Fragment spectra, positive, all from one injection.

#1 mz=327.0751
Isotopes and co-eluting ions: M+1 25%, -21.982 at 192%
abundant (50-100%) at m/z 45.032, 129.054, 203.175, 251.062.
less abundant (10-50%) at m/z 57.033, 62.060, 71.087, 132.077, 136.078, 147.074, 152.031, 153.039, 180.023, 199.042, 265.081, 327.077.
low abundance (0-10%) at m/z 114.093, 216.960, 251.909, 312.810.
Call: Low-mass fragments fit 129.054 C6H9O3+, 62.060 C2H8NO+, 57.033 C3H5O+. No confident formula. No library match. Eluted at 3.3 min. Energy setting: 20.

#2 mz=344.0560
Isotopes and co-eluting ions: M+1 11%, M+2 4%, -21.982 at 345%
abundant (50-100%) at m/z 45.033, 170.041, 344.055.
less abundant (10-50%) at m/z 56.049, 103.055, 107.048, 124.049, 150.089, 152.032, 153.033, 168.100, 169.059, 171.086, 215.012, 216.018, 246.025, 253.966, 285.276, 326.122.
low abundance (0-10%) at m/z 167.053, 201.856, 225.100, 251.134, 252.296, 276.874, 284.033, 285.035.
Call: Ion formula C11H15NNaO10+; adduct and structure open. This ion alone may not settle the call. Eluted at 3.3 min. Energy setting: 20.

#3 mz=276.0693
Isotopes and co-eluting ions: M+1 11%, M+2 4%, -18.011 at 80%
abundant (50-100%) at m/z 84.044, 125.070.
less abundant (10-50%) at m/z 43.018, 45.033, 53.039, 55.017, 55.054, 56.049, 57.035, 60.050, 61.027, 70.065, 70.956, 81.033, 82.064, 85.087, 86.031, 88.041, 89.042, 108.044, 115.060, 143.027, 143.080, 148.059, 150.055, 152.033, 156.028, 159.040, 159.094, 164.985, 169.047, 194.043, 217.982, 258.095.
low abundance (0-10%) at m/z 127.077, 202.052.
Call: Low-mass fragments fit 125.070 C6H9N2O+, 84.044 C4H6NO+, 53.039 C4H5+. No confident formula. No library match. Eluted at 3.3 min. Energy setting: 20.

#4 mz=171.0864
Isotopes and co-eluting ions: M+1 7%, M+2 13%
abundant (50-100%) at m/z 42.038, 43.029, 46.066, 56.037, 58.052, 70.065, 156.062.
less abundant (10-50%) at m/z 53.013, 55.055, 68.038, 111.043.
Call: Ion formula C6H11N4O2+; adduct and structure open. Class: Diazines. This scan alone may not settle the call. Eluted at 3.3 min. Energy setting: 20.

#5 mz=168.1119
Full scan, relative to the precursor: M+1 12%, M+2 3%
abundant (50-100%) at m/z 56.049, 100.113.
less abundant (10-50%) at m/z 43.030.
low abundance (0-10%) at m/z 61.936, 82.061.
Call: Tentative composition C8H14N3O+. This scan alone may not settle the call. Eluted at 3.3 min. Energy setting: 20.

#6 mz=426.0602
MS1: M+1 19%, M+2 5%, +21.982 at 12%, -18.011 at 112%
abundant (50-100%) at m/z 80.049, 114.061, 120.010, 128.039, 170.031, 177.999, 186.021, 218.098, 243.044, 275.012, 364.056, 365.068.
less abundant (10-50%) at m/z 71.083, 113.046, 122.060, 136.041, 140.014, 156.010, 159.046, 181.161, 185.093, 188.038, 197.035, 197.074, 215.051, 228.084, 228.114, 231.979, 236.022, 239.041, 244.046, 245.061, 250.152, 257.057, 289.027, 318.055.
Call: Low-mass fragments fit 80.049 C5H6N+. No confident formula. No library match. Eluted at 3.3 min. Energy setting: 20.

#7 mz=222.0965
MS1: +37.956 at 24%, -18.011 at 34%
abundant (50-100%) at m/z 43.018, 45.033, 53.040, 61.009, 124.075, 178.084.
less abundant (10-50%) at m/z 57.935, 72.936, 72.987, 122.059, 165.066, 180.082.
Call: Tentative composition C9H12N5O2+. This ion alone may not settle the call. Eluted at 3.3 min. Energy setting: 20.

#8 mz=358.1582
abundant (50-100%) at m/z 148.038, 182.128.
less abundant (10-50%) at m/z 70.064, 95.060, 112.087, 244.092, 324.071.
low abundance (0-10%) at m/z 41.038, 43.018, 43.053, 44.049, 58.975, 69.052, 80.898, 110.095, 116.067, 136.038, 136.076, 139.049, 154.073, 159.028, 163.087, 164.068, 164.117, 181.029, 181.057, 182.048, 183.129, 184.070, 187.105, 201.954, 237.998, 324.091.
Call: Precursor loses C6H8O6 to 182.128. Low-mass fragments fit 164.117 C9H14N3+, 112.087 C5H10N3+, 95.060 C5H7N2+. Candidate ion formulas, none certain: C16H28N3O2S2+ (67% of fragment height). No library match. Eluted at 3.3 min. Energy setting: 20.

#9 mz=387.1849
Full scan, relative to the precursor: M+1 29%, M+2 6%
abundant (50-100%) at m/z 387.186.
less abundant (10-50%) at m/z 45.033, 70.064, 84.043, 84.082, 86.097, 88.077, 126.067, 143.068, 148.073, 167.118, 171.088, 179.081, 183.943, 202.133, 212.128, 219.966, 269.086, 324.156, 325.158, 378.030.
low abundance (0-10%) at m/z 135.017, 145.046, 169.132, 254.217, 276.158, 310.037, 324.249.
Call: Low-mass fragments fit 84.043 C4H6NO+, 70.064 C4H8N+, 45.033 C2H5O+. No confident formula. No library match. Eluted at 3.3 min. Energy setting: 20.

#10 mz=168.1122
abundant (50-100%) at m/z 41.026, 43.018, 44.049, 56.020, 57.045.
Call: Tentative composition C8H14N3O+. This scan alone may not settle the call. Eluted at 3.3 min. Energy setting: 20.

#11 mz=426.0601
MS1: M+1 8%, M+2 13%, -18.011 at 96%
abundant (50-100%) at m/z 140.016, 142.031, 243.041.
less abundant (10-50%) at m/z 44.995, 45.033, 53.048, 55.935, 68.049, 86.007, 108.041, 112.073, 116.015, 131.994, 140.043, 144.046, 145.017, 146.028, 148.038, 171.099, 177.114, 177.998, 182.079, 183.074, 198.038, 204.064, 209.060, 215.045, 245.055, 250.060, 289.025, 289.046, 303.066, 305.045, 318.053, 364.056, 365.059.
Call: Low-mass fragments fit 148.038 C8H6NO2+, 68.049 C4H6N+, 45.033 C2H5O+. No confident formula. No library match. Eluted at 3.3 min. Energy setting: 20.

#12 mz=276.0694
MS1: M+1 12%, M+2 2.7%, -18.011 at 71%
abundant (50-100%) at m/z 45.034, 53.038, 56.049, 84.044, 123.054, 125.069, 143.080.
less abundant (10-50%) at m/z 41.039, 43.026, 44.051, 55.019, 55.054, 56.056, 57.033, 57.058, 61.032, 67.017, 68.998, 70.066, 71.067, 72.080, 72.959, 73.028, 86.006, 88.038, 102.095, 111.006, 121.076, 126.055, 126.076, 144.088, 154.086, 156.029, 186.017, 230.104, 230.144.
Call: Low-mass fragments fit 123.054 C6H7N2O+, 56.049 C3H6N+, 53.038 C4H5+. No confident formula. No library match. Eluted at 3.3 min. Energy setting: 20.

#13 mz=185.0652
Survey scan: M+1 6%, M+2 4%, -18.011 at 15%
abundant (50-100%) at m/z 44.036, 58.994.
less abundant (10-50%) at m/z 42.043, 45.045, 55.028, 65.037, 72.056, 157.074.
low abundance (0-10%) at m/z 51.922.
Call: C6H9N4O3+; most likely C6H8N4O3 as [M+H]+. No structure assigned. Class: Diazines. This scan alone may not settle the call. Eluted at 3.3 min. Energy setting: 20.

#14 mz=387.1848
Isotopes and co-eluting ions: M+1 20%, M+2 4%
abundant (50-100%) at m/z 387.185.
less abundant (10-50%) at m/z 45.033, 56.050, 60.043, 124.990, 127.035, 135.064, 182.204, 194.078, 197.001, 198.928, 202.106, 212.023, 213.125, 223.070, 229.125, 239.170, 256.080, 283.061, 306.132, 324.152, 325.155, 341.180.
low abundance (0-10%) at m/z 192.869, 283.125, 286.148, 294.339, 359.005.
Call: Precursor loses CH2O2 to 341.180. Low-mass fragments fit 135.064 C5H11O4+, 45.033 C2H5O+. No confident formula. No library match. Eluted at 3.3 min. Energy setting: 20.

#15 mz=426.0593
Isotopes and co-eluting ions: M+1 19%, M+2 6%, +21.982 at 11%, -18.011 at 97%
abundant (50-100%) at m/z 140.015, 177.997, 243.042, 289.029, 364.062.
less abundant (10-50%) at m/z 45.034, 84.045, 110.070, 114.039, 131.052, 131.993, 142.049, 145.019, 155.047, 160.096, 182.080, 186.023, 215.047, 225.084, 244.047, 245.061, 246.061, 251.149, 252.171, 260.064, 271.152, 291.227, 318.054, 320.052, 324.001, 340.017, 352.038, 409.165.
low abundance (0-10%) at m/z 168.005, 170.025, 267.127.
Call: Low-mass fragments fit 160.096 C7H14NO3+, 142.049 C6H8NO3+. No confident formula. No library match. Eluted at 3.3 min. Energy setting: 20.

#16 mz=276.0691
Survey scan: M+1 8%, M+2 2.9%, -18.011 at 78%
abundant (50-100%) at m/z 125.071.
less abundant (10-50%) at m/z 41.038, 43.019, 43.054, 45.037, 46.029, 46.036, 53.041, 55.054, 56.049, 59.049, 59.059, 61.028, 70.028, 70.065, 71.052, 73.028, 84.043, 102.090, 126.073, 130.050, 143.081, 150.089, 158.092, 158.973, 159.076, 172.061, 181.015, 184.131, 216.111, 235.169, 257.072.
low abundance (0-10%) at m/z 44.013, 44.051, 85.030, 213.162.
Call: Low-mass fragments fit 73.028 C3H5O2+, 56.049 C3H6N+, 41.038 C3H5+. No confident formula. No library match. Eluted at 3.3 min. Energy setting: 20.

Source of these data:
Source: Homo sapiens
Mass spectrometer: Bruker TIMS tof MS
Sample metadata: material: urine; extract: FASP residue (concentrate); chromatography: Reversed phase; Bruker Intensity Solo 1.8 C18-2 (2.1 × 100 mm 1.8 μm 90 Å)
Project: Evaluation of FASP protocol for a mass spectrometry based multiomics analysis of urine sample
